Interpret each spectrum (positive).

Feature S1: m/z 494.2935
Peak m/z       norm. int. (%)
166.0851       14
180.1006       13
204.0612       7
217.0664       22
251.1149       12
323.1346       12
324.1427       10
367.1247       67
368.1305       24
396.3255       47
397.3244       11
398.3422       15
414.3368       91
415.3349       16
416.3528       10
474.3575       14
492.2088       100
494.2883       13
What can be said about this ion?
Best ion formula, uncertain: C27H44NO5S+. A better scan would help confirm this. Eluted at 255 s.

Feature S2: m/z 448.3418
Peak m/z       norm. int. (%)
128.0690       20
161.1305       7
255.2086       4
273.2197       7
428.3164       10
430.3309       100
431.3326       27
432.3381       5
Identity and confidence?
The ion is C27H46NO4+. Eluted at 255 s.

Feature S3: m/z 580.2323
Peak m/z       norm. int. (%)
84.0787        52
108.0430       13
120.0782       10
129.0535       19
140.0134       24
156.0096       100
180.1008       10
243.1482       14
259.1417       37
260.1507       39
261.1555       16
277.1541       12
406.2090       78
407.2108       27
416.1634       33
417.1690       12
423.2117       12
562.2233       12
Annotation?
Best ion formula, uncertain: C27H38N3O9S+. Confidence 0.55. Eluted at 256 s.
Chance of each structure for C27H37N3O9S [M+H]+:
CC(C)(O)CN(CC(O)C(Cc1ccccc1)NC(=O)OC1COC2OCC(O)C12)S(=O)(=O)c1ccc(N)cc1 (in silico), p=15%
other, p=85%
Peak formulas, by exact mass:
259.1417 = C15H19N2O2+
180.1008 = C10H14NO2+
156.0096 = C6H6NO2S+
129.0535 = C6H9O3+
120.0782 = C8H10N+
108.0430 = C6H6NO+
84.0787 = C5H10N+

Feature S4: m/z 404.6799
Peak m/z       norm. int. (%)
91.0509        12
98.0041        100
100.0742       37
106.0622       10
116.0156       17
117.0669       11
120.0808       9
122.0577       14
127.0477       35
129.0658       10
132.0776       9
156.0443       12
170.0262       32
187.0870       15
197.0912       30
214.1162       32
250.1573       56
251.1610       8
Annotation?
By mass alone: 120.0808 C8H10N+. Eluted at 263 s.

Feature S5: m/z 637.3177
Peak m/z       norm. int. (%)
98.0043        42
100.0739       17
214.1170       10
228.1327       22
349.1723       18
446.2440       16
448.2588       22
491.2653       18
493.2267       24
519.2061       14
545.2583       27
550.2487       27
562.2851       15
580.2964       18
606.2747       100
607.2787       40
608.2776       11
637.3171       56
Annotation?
Neutral losses: CH5N to 606.2747, C2H5NO2 to 562.2851. Eluted at 264 s.

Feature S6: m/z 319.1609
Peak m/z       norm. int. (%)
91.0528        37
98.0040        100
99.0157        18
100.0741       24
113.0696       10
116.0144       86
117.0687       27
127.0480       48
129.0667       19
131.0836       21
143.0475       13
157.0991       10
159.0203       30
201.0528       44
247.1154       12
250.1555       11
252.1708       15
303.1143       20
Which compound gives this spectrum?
By mass alone: 117.0687 C9H9+, 113.0696 C5H9N2O+. Eluted at 265 s.

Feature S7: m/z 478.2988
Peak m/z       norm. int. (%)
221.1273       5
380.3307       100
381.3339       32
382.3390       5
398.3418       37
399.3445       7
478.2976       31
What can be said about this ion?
Best ion formula, uncertain: C27H44NO4S+. A better scan would help confirm this. Eluted at 267 s.

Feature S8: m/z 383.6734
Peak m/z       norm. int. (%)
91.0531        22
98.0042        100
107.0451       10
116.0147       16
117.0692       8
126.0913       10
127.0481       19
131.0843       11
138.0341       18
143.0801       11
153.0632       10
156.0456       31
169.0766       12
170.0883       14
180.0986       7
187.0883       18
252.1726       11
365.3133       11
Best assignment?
By mass alone: 131.0843 C10H11+, 126.0913 C7H12NO+, 117.0692 C9H9+, 91.0531 C7H7+. Commonly read as 91.0531 (benzyl or tropylium), though other structures fit. Eluted at 279 s.

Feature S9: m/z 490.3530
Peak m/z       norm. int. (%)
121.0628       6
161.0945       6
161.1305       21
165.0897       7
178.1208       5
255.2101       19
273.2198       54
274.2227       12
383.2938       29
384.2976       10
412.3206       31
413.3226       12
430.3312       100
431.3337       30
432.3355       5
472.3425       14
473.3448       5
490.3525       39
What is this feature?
The ion is C29H48NO5+. Eluted at 280 s.

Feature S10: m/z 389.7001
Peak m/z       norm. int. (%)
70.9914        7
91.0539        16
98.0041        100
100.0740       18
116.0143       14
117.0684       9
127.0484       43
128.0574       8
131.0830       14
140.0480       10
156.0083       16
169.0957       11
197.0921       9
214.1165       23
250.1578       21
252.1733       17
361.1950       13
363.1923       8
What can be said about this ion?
By mass alone: 117.0684 C9H9+, 91.0539 C7H7+. Commonly read as 91.0539 (benzyl or tropylium), though other structures fit. Eluted at 281 s.

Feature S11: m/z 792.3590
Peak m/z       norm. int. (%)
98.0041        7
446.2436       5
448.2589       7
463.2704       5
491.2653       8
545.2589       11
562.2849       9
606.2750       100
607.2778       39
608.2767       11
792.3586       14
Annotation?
[M+H]+ of C40H53N7O6S2; best candidate, uncertain: CN(Cc1csc(C(C)(C)O)n1)C(=O)NC(CCN1CCOCC1)C(=O)NC(CCC(Cc1ccccc1)NC(=O)OCc1cncs1)Cc1ccccc1. Class: Carboxylic acids and derivatives. Confidence 0.60. Eluted at 283 s.
Chance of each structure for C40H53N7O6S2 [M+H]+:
CN(Cc1csc(C(C)(C)O)n1)C(=O)NC(CCN1CCOCC1)C(=O)NC(CCC(Cc1ccccc1)NC(=O)OCc1cncs1)Cc1ccccc1, p=60%
CC(CO)c1nc(CN(C)C(=O)NC(CCN2CCOCC2)C(=O)NC(CCC(Cc2ccccc2)NC(=O)OCc2cncs2)Cc2ccccc2)cs1 (in silico), p=4%
other, p=36%
Peak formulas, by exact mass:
98.0041 = C4H4NS+

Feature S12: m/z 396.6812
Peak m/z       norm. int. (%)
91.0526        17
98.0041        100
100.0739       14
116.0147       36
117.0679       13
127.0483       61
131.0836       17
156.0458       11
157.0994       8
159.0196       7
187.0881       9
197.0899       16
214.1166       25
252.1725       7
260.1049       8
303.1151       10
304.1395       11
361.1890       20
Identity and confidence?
By mass alone: 157.0994 C12H13+. Eluted at 285 s.

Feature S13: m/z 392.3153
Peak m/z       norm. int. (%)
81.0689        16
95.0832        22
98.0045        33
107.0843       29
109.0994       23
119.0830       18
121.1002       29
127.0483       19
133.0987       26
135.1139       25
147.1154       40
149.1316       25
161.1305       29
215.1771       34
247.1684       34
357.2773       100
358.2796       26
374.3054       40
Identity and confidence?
The ion is C24H42NO3+. Class: Steroids and steroid derivatives. A better scan would help confirm this. Confidence 0.98. Eluted at 288 s.
Peak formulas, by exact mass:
357.2773 = C24H37O2+
247.1684 = C16H23O2+
215.1771 = C16H23+
161.1305 = C12H17+
149.1316 = C11H17+
147.1154 = C11H15+
133.0987 = C10H13+
121.1002 = C9H13+
119.0830 = C9H11+
109.0994 = C8H13+
107.0843 = C8H11+
81.0689 = C6H9+

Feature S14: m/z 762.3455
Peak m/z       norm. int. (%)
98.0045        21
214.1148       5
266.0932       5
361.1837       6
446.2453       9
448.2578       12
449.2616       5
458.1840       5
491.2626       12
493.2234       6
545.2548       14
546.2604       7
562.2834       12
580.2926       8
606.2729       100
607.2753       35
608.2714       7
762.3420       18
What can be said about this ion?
Likely formula C39H51N7O5S2 ([M+H]+, ion C39H52N7O5S2+). Class: Carboxylic acids and derivatives. Confidence 0.98. Eluted at 303 s.
Chance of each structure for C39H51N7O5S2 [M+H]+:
CC(C)c1nc(CNC(=O)NC(CCN2CCOCC2)C(=O)NC(CCC(Cc2ccccc2)NC(=O)OCc2cncs2)Cc2ccccc2)cs1 (in silico), p=12%
CCc1nc(CN(C)C(=O)NC(CCN2CCOCC2)C(=O)NC(CCC(Cc2ccccc2)NC(=O)OCc2cncs2)Cc2ccccc2)cs1 (in silico), p=7%
other, p=81%
Peak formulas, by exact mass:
98.0045 = C4H4NS+

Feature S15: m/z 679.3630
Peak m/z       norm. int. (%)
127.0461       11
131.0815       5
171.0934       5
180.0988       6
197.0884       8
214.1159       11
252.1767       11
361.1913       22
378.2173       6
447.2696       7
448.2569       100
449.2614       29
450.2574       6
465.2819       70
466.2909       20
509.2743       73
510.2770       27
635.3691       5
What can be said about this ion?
Tentatively CC(C)c1nc(CN(C)C(=O)NC(CCN2CCOCC2)C(=O)NC(CCC(Cc2ccccc2)NC(=O)O)Cc2ccccc2)cs1 or a related isomer (C36H50N6O5S, [M+H]+). Class: Carboxylic acids and derivatives. Confidence 0.52. Eluted at 314 s.
Chance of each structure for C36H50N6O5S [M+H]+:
CC(C)c1nc(CN(C)C(=O)NC(CCN2CCOCC2)C(=O)NC(CCC(Cc2ccccc2)NC(=O)O)Cc2ccccc2)cs1, p=39%
other, p=61%
Peak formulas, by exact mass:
635.3691 = C35H51N6O3S+
214.1159 = C9H16N3O3+
171.0934 = C8H15N2S+

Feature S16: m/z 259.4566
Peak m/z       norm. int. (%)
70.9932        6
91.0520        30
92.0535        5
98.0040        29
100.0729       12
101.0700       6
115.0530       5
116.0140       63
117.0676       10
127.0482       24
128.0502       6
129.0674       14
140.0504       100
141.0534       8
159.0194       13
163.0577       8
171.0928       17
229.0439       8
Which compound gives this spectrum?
Unknown. Eluted at 315 s.

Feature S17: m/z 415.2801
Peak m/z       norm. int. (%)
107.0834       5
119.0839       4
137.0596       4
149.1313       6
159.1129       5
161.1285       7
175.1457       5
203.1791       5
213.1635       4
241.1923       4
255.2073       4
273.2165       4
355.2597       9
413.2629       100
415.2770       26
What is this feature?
The ion is C24H40NaO4+. Eluted at 357 s.

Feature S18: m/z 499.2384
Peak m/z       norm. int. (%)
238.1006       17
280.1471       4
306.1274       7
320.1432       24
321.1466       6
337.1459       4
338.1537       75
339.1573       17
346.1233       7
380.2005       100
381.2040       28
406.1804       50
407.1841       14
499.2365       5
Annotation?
Likely formula C31H31FN2O3 ([M+H]+, ion C31H32FN2O3+). A better scan would help confirm this. Confidence 0.90. Eluted at 389 s.
Chance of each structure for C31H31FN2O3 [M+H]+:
CC(C)c1c(C(=O)Nc2ccccc2)c(-c2ccccc2)c(-c2ccc(F)cc2)n1CCCCC(=O)O, p=38%
CC(C)c1c(C(=O)Nc2ccccc2)c(-c2ccccc2)c(-c2ccc(F)cc2)n1CCC1OCCO1, p=20%
other, p=42%
Peak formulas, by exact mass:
499.2365 = C31H32FN2O3+ precursor
380.2005 = C24H27FNO2+
338.1537 = C21H21FNO2+
320.1432 = C21H19FNO+
306.1274 = C20H17FNO+
280.1471 = C19H19FN+
238.1006 = C16H13FN+

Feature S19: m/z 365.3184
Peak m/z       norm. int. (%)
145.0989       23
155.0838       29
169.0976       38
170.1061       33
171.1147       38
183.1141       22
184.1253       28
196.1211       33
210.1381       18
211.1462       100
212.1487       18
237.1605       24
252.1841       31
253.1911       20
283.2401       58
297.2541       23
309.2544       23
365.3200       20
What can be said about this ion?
Best ion formula, uncertain: C27H41+. Confidence 0.75. Eluted at 395 s.
Chance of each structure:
Cc1cc2c(c3c1C(C(C)CCCC(C)C)CC3)CCC1CC(O)CCC21C as [M+H-H2O]+, p=9%
Cc1c2c(cc3c1CCC1(C)C3CCC1C(C)CCCC(C)C)C=CCC2 as [M+H]+, p=5%
other, p=86%
Peak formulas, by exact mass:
365.3200 = C27H41+ precursor
309.2544 = C23H33+
297.2541 = C22H33+
283.2401 = C21H31+
253.1911 = C19H25+
237.1605 = C18H21+
211.1462 = C16H19+
183.1141 = C14H15+
171.1147 = C13H15+
155.0838 = C12H11+
145.0989 = C11H13+

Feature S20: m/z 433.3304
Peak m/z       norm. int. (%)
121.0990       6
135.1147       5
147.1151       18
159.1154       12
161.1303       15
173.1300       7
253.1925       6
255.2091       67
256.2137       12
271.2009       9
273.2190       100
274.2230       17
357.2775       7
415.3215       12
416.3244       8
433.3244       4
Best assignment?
Tentatively Barbourgenin, CC1C2C(CC3C4CCC5CC(O)CCC5(C)C4CCC32C)OC12CCC(CO)CO2 or a related isomer (C27H44O4, [M+H]+). Confidence 0.50. Eluted at 413 s.
Peak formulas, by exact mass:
433.3244 = C27H45O4+ precursor
357.2775 = C24H37O2+
273.2190 = C19H29O+
271.2009 = C19H27O+
255.2091 = C19H27+
173.1300 = C13H17+
161.1303 = C12H17+
159.1154 = C12H15+
147.1151 = C11H15+
135.1147 = C10H15+
121.0990 = C9H13+

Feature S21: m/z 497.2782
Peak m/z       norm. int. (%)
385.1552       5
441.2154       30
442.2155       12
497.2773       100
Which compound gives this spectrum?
[M+Na]+ of C28H43O4P; best candidate, uncertain: bis(2,4-ditert-butylphenyl) hydrogen phosphate, CC(C)(C)c1ccc(OP(=O)(O)Oc2ccc(C(C)(C)C)cc2C(C)(C)C)c(C(C)(C)C)c1. Class: Organic phosphoric acids and derivatives. This ion alone may not settle the call. Confidence 0.54. Eluted at 469 s.
Peak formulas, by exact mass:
497.2773 = C28H43NaO4P+ precursor
441.2154 = C24H35NaO4P+

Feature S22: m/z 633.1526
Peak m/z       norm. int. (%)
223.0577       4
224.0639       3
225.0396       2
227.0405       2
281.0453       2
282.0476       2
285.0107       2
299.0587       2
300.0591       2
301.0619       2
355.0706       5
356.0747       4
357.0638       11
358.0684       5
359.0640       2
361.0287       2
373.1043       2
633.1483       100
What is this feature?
Ranked ion formulas (unconfirmed): C28H29N2O15+ (score 0.09, explains 100%). Eluted at 528 s.

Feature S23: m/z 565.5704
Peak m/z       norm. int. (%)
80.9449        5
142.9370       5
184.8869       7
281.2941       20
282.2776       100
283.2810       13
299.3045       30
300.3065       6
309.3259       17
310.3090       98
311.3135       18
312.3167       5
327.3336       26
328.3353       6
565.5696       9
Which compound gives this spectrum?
[M+H]+ of C36H72N2O2; probably N-[2-(hexadecanoylamino)ethyl]octadecanamide, CCCCCCCCCCCCCCCCCC(=O)NCCNC(=O)CCCCCCCCCCCCCCC or a near isomer. Class: Fatty Acyls. Confidence 0.73. Eluted at 565 s.
Chance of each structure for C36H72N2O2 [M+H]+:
N-[2-(hexadecanoylamino)ethyl]octadecanamide, CCCCCCCCCCCCCCCCCC(=O)NCCNC(=O)CCCCCCCCCCCCCCC, p=73%
other, p=27%
Peak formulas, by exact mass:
327.3336 = C20H43N2O+
310.3090 = C20H40NO+
299.3045 = C18H39N2O+
282.2776 = C18H36NO+
281.2941 = C18H37N2+

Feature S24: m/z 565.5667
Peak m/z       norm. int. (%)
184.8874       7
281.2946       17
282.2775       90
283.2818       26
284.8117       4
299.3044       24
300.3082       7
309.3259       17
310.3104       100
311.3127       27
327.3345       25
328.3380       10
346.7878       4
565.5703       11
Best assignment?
The ion is C36H73N2O2+. Eluted at 566 s.

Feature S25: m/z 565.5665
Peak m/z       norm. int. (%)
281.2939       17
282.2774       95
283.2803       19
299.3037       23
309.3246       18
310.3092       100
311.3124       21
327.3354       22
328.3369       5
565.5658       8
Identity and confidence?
[M+H]+ of C36H72N2O2; probably N-[2-(hexadecanoylamino)ethyl]octadecanamide, CCCCCCCCCCCCCCCCCC(=O)NCCNC(=O)CCCCCCCCCCCCCCC or a near isomer. Class: Fatty Acyls. Confidence 0.73. Eluted at 570 s.
Chance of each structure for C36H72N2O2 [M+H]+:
N-[2-(hexadecanoylamino)ethyl]octadecanamide, CCCCCCCCCCCCCCCCCC(=O)NCCNC(=O)CCCCCCCCCCCCCCC, p=73%
other, p=27%
Peak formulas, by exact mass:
565.5658 = C36H73N2O2+ precursor
327.3354 = C20H43N2O+
310.3092 = C20H40NO+
309.3246 = C20H41N2+
299.3037 = C18H39N2O+
282.2774 = C18H36NO+
281.2939 = C18H37N2+

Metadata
Organism: Homo sapiens
Acquired on: maXis
Preparation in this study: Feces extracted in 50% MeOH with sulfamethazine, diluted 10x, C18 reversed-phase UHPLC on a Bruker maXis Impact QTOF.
Study design: Fecal samples from people with HIV who use opioids and methamphetamine were profiled by untargeted metabolomics. Each sample was run with and without a buffer, alongside blanks and standard mixes. The design mainly compares the two preparations.
Material: feces
Clinical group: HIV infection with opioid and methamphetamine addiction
Treatment: no buffer
Method: C18 RP-UHPLC, Bruker maXis Impact
Extract: 50% methanol
Data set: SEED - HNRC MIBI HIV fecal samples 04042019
Tags: CMI, SEED, HIV, fecal, Human
